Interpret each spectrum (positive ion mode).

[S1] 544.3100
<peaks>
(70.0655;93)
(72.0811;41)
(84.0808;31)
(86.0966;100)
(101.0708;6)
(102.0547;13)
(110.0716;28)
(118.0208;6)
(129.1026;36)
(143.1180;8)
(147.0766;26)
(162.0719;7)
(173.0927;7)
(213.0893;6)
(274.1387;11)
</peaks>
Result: By mass alone: 173.0927 C7H13N2O3+, 147.0766 C5H11N2O3+, 143.1180 C7H15N2O+, 110.0716 C5H8N3+, 102.0547 C4H8NO2+, 101.0708 C4H9N2O+, 86.0966 C5H12N+, 84.0808 C5H10N+, 72.0811 C4H10N+, 70.0655 C4H8N+. Commonly read as 110.0716 (histidine immonium), 86.0966 (leucine or isoleucine immonium), 84.0808 (lysine or pipecolate immonium), though other structures fit. No confident formula. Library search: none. RT 1.3 min.

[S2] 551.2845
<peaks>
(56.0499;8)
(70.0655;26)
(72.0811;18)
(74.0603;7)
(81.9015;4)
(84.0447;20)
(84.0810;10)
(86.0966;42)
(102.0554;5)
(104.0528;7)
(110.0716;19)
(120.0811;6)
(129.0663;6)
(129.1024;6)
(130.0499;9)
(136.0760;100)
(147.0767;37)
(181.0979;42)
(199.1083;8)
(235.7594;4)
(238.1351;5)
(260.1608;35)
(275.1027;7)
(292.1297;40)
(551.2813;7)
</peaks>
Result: [2M+Na]+ of C14H20N2O3; a weak lead is Valylphenylalanine, CC(C)C(N)C(=O)NC(Cc1ccccc1)C(=O)O or something close to it. Another ion of the same compound would help confirm this. RT 1.9 min.
Annotated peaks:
  551.2813 C28H40N4NaO6+ (precursor)
  292.1297 C14H18N3O4+
  275.1027 C14H15N2O4+
  260.1608 C11H22N3O4+
  238.1351 C15H16N3+
  199.1083 C9H15N2O3+
  181.0979 C9H13N2O2+
  147.0767 C5H11N2O3+
  136.0760 C8H10NO+
  130.0499 C5H8NO3+
  129.0663 C5H9N2O2+
  120.0811 C8H10N+
  110.0716 C5H8N3+
  102.0554 C4H8NO2+
  86.0966 C5H12N+
  84.0810 C5H10N+
  84.0447 C4H6NO+
  74.0603 C3H8NO+
  72.0811 C4H10N+
  70.0655 C4H8N+
  56.0499 C3H6N+

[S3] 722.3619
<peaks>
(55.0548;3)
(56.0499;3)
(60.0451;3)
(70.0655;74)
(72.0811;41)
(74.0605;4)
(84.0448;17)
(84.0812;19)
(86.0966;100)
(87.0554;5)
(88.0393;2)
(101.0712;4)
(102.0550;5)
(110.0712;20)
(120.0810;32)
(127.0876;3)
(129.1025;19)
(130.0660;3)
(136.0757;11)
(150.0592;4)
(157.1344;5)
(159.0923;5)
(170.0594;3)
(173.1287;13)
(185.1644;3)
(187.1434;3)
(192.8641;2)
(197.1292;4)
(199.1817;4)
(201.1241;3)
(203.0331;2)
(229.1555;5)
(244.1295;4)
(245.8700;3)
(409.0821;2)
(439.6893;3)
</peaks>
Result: By mass alone: 173.1287 C8H17N2O2+, 159.0923 C10H11N2+, 157.1344 C8H17N2O+, 136.0757 C8H10NO+, 120.0810 C8H10N+, 110.0712 C5H8N3+, 87.0554 C3H7N2O+, 86.0966 C5H12N+, 84.0812 C5H10N+, 84.0448 C4H6NO+, 72.0811 C4H10N+, 70.0655 C4H8N+. Commonly read as 120.0810 (phenylalanine immonium), 110.0712 (histidine immonium), 86.0966 (leucine or isoleucine immonium), though other structures fit. No confident formula. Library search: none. RT 3.7 min.

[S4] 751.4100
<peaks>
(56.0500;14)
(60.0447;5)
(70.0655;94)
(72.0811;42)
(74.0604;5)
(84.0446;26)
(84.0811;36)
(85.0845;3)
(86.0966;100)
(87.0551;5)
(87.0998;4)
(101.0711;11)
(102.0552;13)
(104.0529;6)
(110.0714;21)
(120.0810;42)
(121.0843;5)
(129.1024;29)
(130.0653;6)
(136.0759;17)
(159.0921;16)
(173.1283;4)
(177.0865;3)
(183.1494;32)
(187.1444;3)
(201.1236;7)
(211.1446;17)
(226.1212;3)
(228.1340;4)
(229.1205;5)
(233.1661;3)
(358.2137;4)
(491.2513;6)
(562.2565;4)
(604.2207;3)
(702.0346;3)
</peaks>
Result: By mass alone: 159.0921 C10H11N2+, 136.0759 C8H10NO+, 130.0653 C9H8N+, 120.0810 C8H10N+, 110.0714 C5H8N3+, 102.0552 C4H8NO2+, 101.0711 C4H9N2O+, 87.0551 C3H7N2O+, 86.0966 C5H12N+, 84.0811 C5H10N+, 84.0446 C4H6NO+, 72.0811 C4H10N+, 70.0655 C4H8N+, 60.0447 C2H6NO+, 56.0500 C3H6N+. Commonly read as 159.0921 (tryptophan immonium), 136.0759 (tyrosine immonium), 120.0810 (phenylalanine immonium), though other structures fit. No confident formula. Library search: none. RT 3.9 min.

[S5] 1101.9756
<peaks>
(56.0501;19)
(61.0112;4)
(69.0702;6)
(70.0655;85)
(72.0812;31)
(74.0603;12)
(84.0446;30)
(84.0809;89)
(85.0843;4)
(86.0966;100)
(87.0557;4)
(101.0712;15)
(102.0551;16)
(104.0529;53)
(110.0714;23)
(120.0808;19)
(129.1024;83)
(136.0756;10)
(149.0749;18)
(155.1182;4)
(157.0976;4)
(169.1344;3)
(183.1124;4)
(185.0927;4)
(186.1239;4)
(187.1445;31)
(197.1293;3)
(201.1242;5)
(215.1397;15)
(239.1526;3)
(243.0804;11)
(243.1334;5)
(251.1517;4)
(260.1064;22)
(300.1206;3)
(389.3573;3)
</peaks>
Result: By mass alone: 136.0756 C8H10NO+, 120.0808 C8H10N+, 110.0714 C5H8N3+, 102.0551 C4H8NO2+, 101.0712 C4H9N2O+, 86.0966 C5H12N+, 84.0809 C5H10N+, 84.0446 C4H6NO+, 74.0603 C3H8NO+, 72.0812 C4H10N+, 70.0655 C4H8N+, 69.0702 C5H9+, 56.0501 C3H6N+. Commonly read as 120.0808 (phenylalanine immonium), 110.0714 (histidine immonium), 86.0966 (leucine or isoleucine immonium), though other structures fit. No confident formula. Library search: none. RT 4.1 min.

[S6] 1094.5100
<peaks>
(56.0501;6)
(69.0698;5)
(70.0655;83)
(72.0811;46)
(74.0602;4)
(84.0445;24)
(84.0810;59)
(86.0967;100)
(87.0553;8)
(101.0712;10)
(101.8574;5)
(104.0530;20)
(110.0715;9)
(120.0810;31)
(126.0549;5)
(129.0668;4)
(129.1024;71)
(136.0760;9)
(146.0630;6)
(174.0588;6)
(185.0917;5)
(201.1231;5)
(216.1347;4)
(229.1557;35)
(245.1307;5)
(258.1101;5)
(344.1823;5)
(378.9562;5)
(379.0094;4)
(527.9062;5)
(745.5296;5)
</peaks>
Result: By mass alone: 136.0760 C8H10NO+, 120.0810 C8H10N+, 110.0715 C5H8N3+, 101.0712 C4H9N2O+, 87.0553 C3H7N2O+, 86.0967 C5H12N+, 84.0810 C5H10N+, 84.0445 C4H6NO+, 72.0811 C4H10N+, 70.0655 C4H8N+, 56.0501 C3H6N+. Commonly read as 120.0810 (phenylalanine immonium), 86.0967 (leucine or isoleucine immonium), 84.0810 (lysine or pipecolate immonium), though other structures fit. No confident formula. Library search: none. RT 4.2 min.

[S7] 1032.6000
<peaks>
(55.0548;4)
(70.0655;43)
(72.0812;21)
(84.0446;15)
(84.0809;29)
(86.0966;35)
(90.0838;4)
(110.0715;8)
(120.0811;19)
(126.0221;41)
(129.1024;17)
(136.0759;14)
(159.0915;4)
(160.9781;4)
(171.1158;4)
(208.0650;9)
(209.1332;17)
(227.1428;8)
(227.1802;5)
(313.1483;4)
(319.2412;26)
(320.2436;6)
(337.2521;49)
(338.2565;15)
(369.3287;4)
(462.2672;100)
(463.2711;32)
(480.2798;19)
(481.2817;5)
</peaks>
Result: By mass alone: 136.0759 C8H10NO+, 120.0811 C8H10N+, 110.0715 C5H8N3+, 86.0966 C5H12N+, 84.0809 C5H10N+, 84.0446 C4H6NO+, 72.0812 C4H10N+, 70.0655 C4H8N+. Commonly read as 120.0811 (phenylalanine immonium), 86.0966 (leucine or isoleucine immonium), 84.0809 (lysine or pipecolate immonium), though other structures fit. No confident formula. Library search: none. RT 4.2 min.

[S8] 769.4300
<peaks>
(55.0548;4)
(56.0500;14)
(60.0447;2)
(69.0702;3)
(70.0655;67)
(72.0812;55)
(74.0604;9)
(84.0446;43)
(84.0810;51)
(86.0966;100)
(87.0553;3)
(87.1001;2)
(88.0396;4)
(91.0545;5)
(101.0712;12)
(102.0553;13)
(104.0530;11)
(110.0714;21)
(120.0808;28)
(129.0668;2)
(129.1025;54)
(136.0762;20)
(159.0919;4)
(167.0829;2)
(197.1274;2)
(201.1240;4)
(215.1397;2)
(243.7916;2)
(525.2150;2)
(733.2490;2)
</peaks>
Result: By mass alone: 136.0762 C8H10NO+, 120.0808 C8H10N+, 110.0714 C5H8N3+, 102.0553 C4H8NO2+, 101.0712 C4H9N2O+, 91.0545 C7H7+, 86.0966 C5H12N+, 84.0810 C5H10N+, 84.0446 C4H6NO+, 74.0604 C3H8NO+, 72.0812 C4H10N+, 70.0655 C4H8N+, 56.0500 C3H6N+. Commonly read as 136.0762 (tyrosine immonium), 120.0808 (phenylalanine immonium), 110.0714 (histidine immonium), though other structures fit. No confident formula. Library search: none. RT 4.5 min.

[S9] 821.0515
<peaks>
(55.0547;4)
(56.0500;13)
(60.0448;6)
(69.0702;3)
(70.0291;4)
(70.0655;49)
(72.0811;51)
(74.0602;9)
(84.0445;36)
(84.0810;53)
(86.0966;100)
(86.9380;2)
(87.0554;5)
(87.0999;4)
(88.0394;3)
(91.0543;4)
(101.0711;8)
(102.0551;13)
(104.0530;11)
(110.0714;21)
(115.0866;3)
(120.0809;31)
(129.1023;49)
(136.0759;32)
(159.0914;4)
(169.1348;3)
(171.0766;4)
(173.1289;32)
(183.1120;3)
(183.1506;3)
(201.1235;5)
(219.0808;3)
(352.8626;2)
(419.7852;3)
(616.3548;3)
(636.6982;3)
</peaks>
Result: By mass alone: 173.1289 C8H17N2O2+, 136.0759 C8H10NO+, 120.0809 C8H10N+, 110.0714 C5H8N3+, 102.0551 C4H8NO2+, 101.0711 C4H9N2O+, 86.0966 C5H12N+, 84.0810 C5H10N+, 84.0445 C4H6NO+, 74.0602 C3H8NO+, 72.0811 C4H10N+, 70.0655 C4H8N+, 60.0448 C2H6NO+, 56.0500 C3H6N+. Commonly read as 136.0759 (tyrosine immonium), 120.0809 (phenylalanine immonium), 110.0714 (histidine immonium), though other structures fit. No confident formula. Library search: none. RT 4.6 min.

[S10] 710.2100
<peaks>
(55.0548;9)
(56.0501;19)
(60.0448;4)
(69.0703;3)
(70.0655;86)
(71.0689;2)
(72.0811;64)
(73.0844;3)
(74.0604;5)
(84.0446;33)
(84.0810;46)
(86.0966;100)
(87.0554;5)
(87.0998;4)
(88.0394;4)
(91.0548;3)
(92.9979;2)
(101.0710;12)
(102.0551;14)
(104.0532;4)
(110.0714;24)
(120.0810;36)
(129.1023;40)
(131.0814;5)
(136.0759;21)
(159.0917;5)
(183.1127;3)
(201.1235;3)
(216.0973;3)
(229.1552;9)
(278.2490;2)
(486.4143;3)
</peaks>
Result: By mass alone: 136.0759 C8H10NO+, 120.0810 C8H10N+, 110.0714 C5H8N3+, 102.0551 C4H8NO2+, 101.0710 C4H9N2O+, 87.0554 C3H7N2O+, 86.0966 C5H12N+, 84.0810 C5H10N+, 84.0446 C4H6NO+, 74.0604 C3H8NO+, 72.0811 C4H10N+, 70.0655 C4H8N+, 56.0501 C3H6N+, 55.0548 C4H7+. Commonly read as 136.0759 (tyrosine immonium), 120.0810 (phenylalanine immonium), 110.0714 (histidine immonium), though other structures fit. Candidate ion formulas, none certain: C23H40N3O22+ 0.17. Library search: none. RT 4.6 min.

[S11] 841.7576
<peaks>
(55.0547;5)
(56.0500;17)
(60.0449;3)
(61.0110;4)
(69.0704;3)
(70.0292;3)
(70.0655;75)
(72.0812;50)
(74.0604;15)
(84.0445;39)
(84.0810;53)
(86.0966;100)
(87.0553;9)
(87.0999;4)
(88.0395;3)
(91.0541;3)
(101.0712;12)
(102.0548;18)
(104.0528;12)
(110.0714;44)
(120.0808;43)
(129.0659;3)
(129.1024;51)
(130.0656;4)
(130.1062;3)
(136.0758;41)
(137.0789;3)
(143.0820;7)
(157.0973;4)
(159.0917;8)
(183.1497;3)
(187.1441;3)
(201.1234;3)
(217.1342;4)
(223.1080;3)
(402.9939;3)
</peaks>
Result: By mass alone: 159.0917 C10H11N2+, 143.0820 C6H11N2O2+, 136.0758 C8H10NO+, 120.0808 C8H10N+, 110.0714 C5H8N3+, 102.0548 C4H8NO2+, 101.0712 C4H9N2O+, 87.0553 C3H7N2O+, 86.0966 C5H12N+, 84.0810 C5H10N+, 84.0445 C4H6NO+, 74.0604 C3H8NO+, 72.0812 C4H10N+, 70.0655 C4H8N+, 56.0500 C3H6N+. Commonly read as 136.0758 (tyrosine immonium), 120.0808 (phenylalanine immonium), 110.0714 (histidine immonium), though other structures fit. No confident formula. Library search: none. RT 4.6 min.

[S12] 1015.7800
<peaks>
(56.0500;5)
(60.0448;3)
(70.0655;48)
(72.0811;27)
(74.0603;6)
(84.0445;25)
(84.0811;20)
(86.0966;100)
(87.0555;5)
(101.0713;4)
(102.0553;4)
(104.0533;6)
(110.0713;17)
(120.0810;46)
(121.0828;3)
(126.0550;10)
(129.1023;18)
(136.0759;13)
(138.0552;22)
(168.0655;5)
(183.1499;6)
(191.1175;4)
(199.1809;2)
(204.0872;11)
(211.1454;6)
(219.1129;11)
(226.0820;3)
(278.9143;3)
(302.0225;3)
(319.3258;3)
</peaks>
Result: By mass alone: 168.0655 C8H10NO3+, 138.0552 C7H8NO2+, 136.0759 C8H10NO+, 126.0550 C6H8NO2+, 120.0810 C8H10N+, 110.0713 C5H8N3+, 87.0555 C3H7N2O+, 86.0966 C5H12N+, 84.0811 C5H10N+, 84.0445 C4H6NO+, 74.0603 C3H8NO+, 72.0811 C4H10N+, 70.0655 C4H8N+, 56.0500 C3H6N+. Commonly read as 120.0810 (phenylalanine immonium), 110.0713 (histidine immonium), 86.0966 (leucine or isoleucine immonium), though other structures fit. No confident formula. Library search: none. RT 5.2 min.

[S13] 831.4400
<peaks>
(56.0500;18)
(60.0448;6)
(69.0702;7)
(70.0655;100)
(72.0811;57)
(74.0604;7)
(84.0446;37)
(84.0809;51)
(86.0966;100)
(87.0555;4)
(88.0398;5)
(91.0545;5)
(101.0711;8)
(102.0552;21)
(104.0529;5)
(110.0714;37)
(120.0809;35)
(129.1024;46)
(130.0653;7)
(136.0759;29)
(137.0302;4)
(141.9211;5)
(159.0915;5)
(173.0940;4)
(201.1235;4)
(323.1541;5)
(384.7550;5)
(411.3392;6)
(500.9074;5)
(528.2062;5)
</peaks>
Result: By mass alone: 136.0759 C8H10NO+, 130.0653 C9H8N+, 120.0809 C8H10N+, 110.0714 C5H8N3+, 102.0552 C4H8NO2+, 101.0711 C4H9N2O+, 91.0545 C7H7+, 86.0966 C5H12N+, 84.0809 C5H10N+, 84.0446 C4H6NO+, 74.0604 C3H8NO+, 72.0811 C4H10N+, 70.0655 C4H8N+, 69.0702 C5H9+, 60.0448 C2H6NO+, 56.0500 C3H6N+. Commonly read as 136.0759 (tyrosine immonium), 120.0809 (phenylalanine immonium), 110.0714 (histidine immonium), though other structures fit. No confident formula. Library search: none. RT 5.4 min.

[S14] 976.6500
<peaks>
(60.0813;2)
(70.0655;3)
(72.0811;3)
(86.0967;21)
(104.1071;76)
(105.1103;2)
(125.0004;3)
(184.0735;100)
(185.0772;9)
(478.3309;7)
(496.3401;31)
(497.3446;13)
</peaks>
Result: By mass alone: 104.1071 C5H14NO+, 86.0967 C5H12N+. Commonly read as 104.1071 (choline), though other structures fit. No confident formula. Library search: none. RT 6.3 min.

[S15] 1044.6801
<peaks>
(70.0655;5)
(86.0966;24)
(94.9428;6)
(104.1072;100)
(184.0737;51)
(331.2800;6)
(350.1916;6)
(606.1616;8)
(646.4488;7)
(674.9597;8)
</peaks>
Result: By mass alone: 104.1072 C5H14NO+, 86.0966 C5H12N+, 70.0655 C4H8N+. Commonly read as 104.1072 (choline), though other structures fit. No confident formula. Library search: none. RT 6.6 min.

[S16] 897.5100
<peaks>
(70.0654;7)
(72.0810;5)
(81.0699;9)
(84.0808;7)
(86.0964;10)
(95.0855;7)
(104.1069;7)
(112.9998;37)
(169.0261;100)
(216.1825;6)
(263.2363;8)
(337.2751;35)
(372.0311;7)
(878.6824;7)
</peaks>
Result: By mass alone: 104.1069 C5H14NO+, 95.0855 C7H11+, 86.0964 C5H12N+, 84.0808 C5H10N+, 81.0699 C6H9+, 72.0810 C4H10N+, 70.0654 C4H8N+. No confident formula. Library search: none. RT 6.7 min.

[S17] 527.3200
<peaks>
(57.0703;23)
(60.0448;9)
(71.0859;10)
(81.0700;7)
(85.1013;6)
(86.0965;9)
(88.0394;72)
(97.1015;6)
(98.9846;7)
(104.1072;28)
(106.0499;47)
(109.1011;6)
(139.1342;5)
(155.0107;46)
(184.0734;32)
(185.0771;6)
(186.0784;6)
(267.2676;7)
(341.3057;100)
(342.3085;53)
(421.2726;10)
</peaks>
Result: A weak lead: LPS 18:0, C24H48NO9P, [M+H]+. The selected precursor is its M+1 isotope peak. RT 7.6 min.

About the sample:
Species: Mus musculus
MS platform: Q Exactive
Extract: methanol-water (1:1)
Material: duodenum
Method: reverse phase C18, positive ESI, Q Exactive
Dataset: ABX 3D Mouse Plates 1-16
